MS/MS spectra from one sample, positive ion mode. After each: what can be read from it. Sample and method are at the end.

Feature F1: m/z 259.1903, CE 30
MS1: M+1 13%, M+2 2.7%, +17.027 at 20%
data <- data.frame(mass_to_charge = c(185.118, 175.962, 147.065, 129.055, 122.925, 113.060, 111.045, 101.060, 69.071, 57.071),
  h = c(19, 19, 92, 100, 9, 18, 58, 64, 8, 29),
  ann = c("C10H17O3+ loss of C4H10O", NA, "C6H11O4+ loss of C8H16", "C6H9O3+ loss of C8H18O", NA, "C6H9O2+ loss of C8H18O2", "C6H7O2+ loss of C8H20O2", "C5H9O2+ loss of C9H18O2", "C5H9+ loss of C9H18O4", "C4H9+"))
What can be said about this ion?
Ion C14H27O4+, likely [M+H]+ of C14H26O4; structure open. Class: Fatty Acyls. Estimated probability 0.96. Retention time: 3281 s.
Chance of each structure for C14H26O4 [M+H]+: dibutyladipate, CCCCOC(=O)CCCCC(=O)OCCCC 30%; Diisobutyl adipate, CC(C)COC(=O)CCCCC(=O)OCC(C)C 19%; not listed 51%

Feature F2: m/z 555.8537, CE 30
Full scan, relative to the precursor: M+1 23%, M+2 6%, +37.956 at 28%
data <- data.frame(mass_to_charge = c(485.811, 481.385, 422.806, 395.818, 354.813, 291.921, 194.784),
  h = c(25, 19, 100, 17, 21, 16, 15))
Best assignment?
Reads as inorganic or metal-containing ion. Estimated probability 0.80. Retention time: 3283 s.

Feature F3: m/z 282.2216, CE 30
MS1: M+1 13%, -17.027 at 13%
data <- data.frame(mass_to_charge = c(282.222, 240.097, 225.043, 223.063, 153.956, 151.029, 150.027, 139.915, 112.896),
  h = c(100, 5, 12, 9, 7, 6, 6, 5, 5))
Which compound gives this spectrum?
Reads as siloxane background ion. Estimated probability 0.95. Retention time: 3280 s.

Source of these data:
Species named by the depositors: Reticulitermes speratus
Mass spectrometer: Q Exactive
Run details: isolate: QF_MT548; organism: Reticulitermes speratus; tissue: Queen food
